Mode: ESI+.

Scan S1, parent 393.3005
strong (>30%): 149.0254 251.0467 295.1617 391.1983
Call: Ion formula probably C22H42NaO4+. It comes off at 2752 s.

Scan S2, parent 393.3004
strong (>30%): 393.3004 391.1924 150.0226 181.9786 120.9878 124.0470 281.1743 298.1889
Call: Ion formula C22H42NaO4+; adduct and structure open. A better scan would help confirm this. It comes off at 2603 s.

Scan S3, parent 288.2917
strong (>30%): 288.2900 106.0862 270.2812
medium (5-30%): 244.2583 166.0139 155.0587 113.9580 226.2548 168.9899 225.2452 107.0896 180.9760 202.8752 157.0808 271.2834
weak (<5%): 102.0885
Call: Ion formula C17H38NO2+; adduct and structure open. It comes off at 1444 s.

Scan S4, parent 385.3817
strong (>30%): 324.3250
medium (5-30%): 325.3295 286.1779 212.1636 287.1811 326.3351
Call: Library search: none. Ranked ion formulas (unconfirmed): C23H49N2O2+ (38% of fragment height). It comes off at 1722 s.

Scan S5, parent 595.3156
strong (>30%): 177.0904 [C11H13O2+] 377.1961 [C21H29O6+] 273.1678 [C14H25O5+] 401.2169 [C20H33O8+] 201.1126 [C10H17O4+]
medium (5-30%): 129.0531 105.0328 [C7H5O+] 178.0951 378.1977 402.2179 274.1725 255.1606 111.0480 183.0995 179.0957 275.1669
weak (<5%): 130.0592 401.1653 123.0451 158.9665 101.0504 165.0928
Call: Ion formula probably C31H47O11+. It comes off at 2063 s.

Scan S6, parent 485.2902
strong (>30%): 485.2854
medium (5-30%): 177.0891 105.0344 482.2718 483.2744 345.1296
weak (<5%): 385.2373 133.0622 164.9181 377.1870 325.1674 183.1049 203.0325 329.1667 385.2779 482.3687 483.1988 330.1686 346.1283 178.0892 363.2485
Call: Ion formula probably C27H42NaO6+. It comes off at 2692 s.

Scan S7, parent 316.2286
strong (>30%): 316.2278 [C20H30NO2+ precursor] 159.0678 [C10H9NO+•]
medium (5-30%): 162.0536 172.0760 [C11H10NO+] 186.0906 [C12H12NO+] 160.0700 214.1195 298.2137 200.1070 [C13H14NO+] 173.0849 158.0592 [C10H8NO+] 92.0467 187.1123 [C13H15O+] 228.1428 255.2300 271.1902 300.2404 149.0552
Call: Ion formula probably C20H30NO2+. This ion alone may not settle the call. It comes off at 2025 s.

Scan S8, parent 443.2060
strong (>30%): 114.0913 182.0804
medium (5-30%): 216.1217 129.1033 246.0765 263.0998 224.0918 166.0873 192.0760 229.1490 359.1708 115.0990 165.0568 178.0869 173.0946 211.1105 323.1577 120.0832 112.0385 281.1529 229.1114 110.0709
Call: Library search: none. Formula: undetermined. By mass alone: 114.0913 C6H12NO+, 112.0385 C5H6NO2+, 110.0709 C5H8N3+. It comes off at 977 s.

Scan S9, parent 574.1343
strong (>30%): 136.0613 [C5H6N5+]
medium (5-30%): 97.0284 [C5H5O2+] 119.0353 [C5H3N4+] 137.0643 227.0656 191.0454 188.0737 121.0833 295.1526 571.3222 348.0851 441.1108 321.0656
weak (<5%): 231.0352 278.1302 319.1517 214.1172 230.0449 557.2936 128.1073 [C7H14NO+] 137.0000 181.1040
Call: C19H25N7O12P+; most likely C19H24N7O12P as [M+H]+. No structure assigned. It comes off at 871 s.
Possible structures for C19H24N7O12P [M+H]+ (probability): Nc1ncnc2c1ncn2C1OC(CO)C(OP(=O)(O)OCC2OC(n3ccc(=O)[nH]c3=O)C(O)C2O)C1O 22%; Uridylyladenosine, Nc1ncnc2c1ncn2C1OC(COP(=O)(O)OC2C(CO)OC(n3ccc(=O)[nH]c3=O)C2O)C(O)C1O 8%; Nc1ncnc2c1ncn2C1OC(COP(=O)(O)OC2C(O)C(CO)OC2n2ccc(O)nc2=O)C(O)C1O 7%; Nc1ncnc2c1ncn2C1OC(CC2(CO)OC(n3ccc(=O)[nH]c3=O)C(O)C2OP(=O)(O)O)C(O)C1O 5%; Nc1ncnc2c1ncn2C1OC(COP(=O)(O)OCC2OC(n3ccc(=O)[nH]c3=O)C(O)C2O)C(O)C1O 5%; none of these 53%

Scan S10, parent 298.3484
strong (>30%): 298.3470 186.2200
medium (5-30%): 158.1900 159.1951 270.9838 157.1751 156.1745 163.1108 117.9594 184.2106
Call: Ion formula probably C20H44N+. This spectrum alone may not be enough to confirm it. It comes off at 1650 s.

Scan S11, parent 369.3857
strong (>30%): 324.3267 [C21H42NO+]
medium (5-30%): 325.3269 326.3304 268.2644 [C17H34NO+] 215.0932 252.2749 113.1324 [C8H17+] 243.0349 111.1186
Call: [M+H]+ of C23H48N2O; probably Stearamidopropyl dimethylamine, CCCCCCCCCCCCCCCCCC(=O)NCCCN(C)C or a near isomer. Likely class: Fatty Acyls. It comes off at 1720 s.
Possible structures for C23H48N2O [M+H]+ (probability): Stearamidopropyl dimethylamine, CCCCCCCCCCCCCCCCCC(=O)NCCCN(C)C 79%; none of these 21%

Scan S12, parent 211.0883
strong (>30%): 168.0685 [C11H8N2+•] 196.0618 [C12H8N2O+•] 183.0922 [C12H11N2+] 211.0867 [C13H11N2O+ precursor]
medium (5-30%): 169.0694 182.0848 193.0746 [C13H9N2+] 184.0933 103.0558 171.0286 181.0775 197.0586 138.9079 144.0733 167.9146 95.0233 [C4H3N2O+] 96.0398 116.0579 167.0522 122.0565 165.0437 195.1051
Call: Tentatively Pyocyanin, C[n+]1c2ccccc2nc2c([O-])cccc21 (C13H10N2O, [M+H]+). This spectrum alone may not be enough to confirm it. It comes off at 901 s.
Possible structures for C13H10N2O [M+H]+ (probability): Pyocyanin, C[n+]1c2ccccc2nc2c([O-])cccc21 63%; none of these 37%

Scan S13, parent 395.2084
strong (>30%): 177.0902 [C11H13O2+] 105.0338 [C7H5O+]
medium (5-30%): 393.2108 201.1108 [C10H17O4+] 129.0542 [C6H9O3+] 106.0368 178.0962 111.0424 273.1704 [C14H25O5+] 165.0926 132.0487 352.3556 104.9907 130.0502 392.0103
weak (<5%): 197.2005 101.0585 123.0431 [C7H7O2+] 112.0512 179.0920 189.1086 205.0472
Call: Ion formula probably C21H31O7+. This ion alone may not settle the call. It comes off at 1861 s.

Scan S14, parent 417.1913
strong (>30%): 417.1868 [C21H30NaO7+ precursor] 177.0908 [C11H13O2+]
medium (5-30%): 273.1702 [C14H25O5+] 105.0324 [C7H5O+] 295.1523 184.0757
weak (<5%): 81.9667 123.0431 [C7H7O2+] 106.0398 77.8749 241.1025 149.0272 259.8922 345.1259 149.1316 [C11H17+] 296.1526 178.0933 415.2700 345.1573
Call: Ion formula probably C21H30NaO7+. It comes off at 1862 s.

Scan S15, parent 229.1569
strong (>30%): 116.0702 [C5H10NO2+]
medium (5-30%): 125.0725 117.0709 113.1017 159.0929 96.0438 [C5H6NO+] 135.0912 [C8H11N2+] 98.0622 181.0965 [C9H13N2O2+]
weak (<5%): 111.0849 119.0504 118.9688 151.0820
Call: C11H21N2O3+; most likely C11H20N2O3 as [M+H]+. No structure assigned. Likely class: Carboxylic acids and derivatives. It comes off at 909 s.

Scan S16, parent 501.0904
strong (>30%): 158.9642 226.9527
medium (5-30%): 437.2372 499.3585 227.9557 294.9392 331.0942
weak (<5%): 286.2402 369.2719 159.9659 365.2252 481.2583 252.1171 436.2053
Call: Reads as inorganic or metal-containing ion. It comes off at 2371 s.

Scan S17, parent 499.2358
strong (>30%): 177.0906 [C11H13O2+]
medium (5-30%): 105.0325 [C7H5O+] 178.0935 158.9630 226.9505 123.0434 [C7H7O2+] 377.1967 [C21H29O6+]
Call: Ion formula probably C28H35O8+. This ion alone may not settle the call. It comes off at 2284 s.

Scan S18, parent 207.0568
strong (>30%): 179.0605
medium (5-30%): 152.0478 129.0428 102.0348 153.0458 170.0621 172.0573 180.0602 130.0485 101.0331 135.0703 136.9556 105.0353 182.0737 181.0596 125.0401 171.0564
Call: Ion formula C13H7N2O+; adduct and structure open. This ion alone may not settle the call. It comes off at 1581 s.

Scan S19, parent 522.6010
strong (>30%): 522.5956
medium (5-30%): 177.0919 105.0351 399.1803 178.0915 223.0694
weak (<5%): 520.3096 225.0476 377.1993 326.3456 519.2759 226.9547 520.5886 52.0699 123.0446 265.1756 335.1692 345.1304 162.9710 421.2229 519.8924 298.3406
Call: Ion formula probably C36H76N+. A better scan would help confirm this. It comes off at 2294 s.

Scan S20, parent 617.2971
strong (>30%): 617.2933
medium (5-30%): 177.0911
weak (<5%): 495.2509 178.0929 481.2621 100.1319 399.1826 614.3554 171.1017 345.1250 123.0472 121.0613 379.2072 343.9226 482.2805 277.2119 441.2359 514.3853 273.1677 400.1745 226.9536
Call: Ion formula probably C31H46NaO11+. This ion alone may not settle the call. It comes off at 2068 s.

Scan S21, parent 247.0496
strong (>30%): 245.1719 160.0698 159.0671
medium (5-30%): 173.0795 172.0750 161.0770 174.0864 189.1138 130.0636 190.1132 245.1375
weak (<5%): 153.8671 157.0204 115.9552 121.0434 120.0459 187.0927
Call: Ion formula C13H8N2NaO2+; adduct and structure open. This ion alone may not settle the call. Much of the strong signal is not assigned to this ion. It comes off at 1582 s.

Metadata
Sample origin: Pseudomonas aeruginosa
Acquired on: maXis
Preparation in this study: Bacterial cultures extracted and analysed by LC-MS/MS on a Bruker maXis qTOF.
Genotype: phzF2 transposon insertion mutant
Treatment: pyocyanin
Strain: PAO1 phzF2 transposon mutant
Title: Paeruginosa PAO1 - PhzF2 metabolomics
Repository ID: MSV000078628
